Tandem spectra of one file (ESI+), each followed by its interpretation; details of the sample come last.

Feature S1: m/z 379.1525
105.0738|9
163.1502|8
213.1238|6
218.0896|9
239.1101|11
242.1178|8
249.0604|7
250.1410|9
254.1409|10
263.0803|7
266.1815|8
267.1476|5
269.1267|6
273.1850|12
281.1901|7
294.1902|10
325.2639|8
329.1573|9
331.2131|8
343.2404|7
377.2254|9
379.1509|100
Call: Tentative composition C21H24NaO5+. Another ion of the same compound would help confirm this. Eluted at 330 s.

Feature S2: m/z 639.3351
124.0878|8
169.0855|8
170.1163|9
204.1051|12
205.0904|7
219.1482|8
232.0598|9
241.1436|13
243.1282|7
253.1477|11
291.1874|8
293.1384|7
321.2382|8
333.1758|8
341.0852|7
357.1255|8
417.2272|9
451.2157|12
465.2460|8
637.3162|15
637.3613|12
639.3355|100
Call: Ion formula C31H52NaO12+; adduct and structure open. Another ion of the same compound would help confirm this. (p = 0.96). Eluted at 330 s.

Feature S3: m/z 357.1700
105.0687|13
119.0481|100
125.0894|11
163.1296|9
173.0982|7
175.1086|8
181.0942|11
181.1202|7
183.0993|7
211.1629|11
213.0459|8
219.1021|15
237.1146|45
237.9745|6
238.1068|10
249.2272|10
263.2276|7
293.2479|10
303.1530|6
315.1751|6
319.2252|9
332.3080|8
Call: Main product ions: 219.1021 C13H15O3+, 119.0481 C8H7O+, 105.0687 C8H9+. Tentative composition C21H25O5+. (p = 0.61). Eluted at 330 s.

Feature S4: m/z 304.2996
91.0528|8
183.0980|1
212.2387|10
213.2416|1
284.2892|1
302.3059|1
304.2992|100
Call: Ion formula C21H38N+; adduct and structure open. This scan alone may not settle the call. Eluted at 337 s.

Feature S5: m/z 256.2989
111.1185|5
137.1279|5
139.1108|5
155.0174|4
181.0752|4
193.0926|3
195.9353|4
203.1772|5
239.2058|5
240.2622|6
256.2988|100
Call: Ion formula C17H38N+; adduct and structure open. This scan alone may not settle the call. Eluted at 337 s.

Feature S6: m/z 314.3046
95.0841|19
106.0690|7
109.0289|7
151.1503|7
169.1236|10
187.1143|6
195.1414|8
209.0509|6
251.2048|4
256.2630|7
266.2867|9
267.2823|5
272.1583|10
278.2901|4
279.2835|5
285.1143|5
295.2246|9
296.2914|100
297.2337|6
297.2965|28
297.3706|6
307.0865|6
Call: Ion formula C19H40NO2+; adduct and structure open. This scan alone may not settle the call. Eluted at 343 s.

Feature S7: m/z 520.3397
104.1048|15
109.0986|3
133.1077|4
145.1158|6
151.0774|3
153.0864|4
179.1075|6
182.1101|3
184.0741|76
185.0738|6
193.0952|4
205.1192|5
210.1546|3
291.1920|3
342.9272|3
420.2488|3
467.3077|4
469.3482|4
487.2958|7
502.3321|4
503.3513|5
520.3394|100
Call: Peaks explained: 502.3321 C26H49NO6P+, 420.2488 C20H39NO6P+, 179.1075 C11H15O2+. A weak lead: LPC 18:2, C26H50NO7P, [M+H]+. (p = 0.58). Eluted at 344 s.

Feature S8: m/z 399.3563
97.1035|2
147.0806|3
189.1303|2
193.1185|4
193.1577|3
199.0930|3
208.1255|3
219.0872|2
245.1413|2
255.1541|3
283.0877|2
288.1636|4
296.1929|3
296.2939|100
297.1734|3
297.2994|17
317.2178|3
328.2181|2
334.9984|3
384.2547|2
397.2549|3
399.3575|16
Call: Likely pendecamaine, CCCCCCCCCCCCCCCC(=O)NCCC[N+](C)(C)CC(=O)[O-] or a close isomer (C23H46N2O3, [M+H]+). This scan alone may not settle the call. (p = 0.76). Eluted at 351 s.
Chance of each structure for C23H46N2O3 [M+H]+: pendecamaine, CCCCCCCCCCCCCCCC(=O)NCCC[N+](C)(C)CC(=O)[O-] 76% | none of these 24%

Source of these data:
Sample origin: Homo sapiens
Acquired on: maXis
Study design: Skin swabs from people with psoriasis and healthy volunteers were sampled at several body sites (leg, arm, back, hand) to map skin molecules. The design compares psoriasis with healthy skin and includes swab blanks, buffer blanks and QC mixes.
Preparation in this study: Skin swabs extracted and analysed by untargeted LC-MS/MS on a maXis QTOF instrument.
Clinical group: healthy
Material: skin swab
Data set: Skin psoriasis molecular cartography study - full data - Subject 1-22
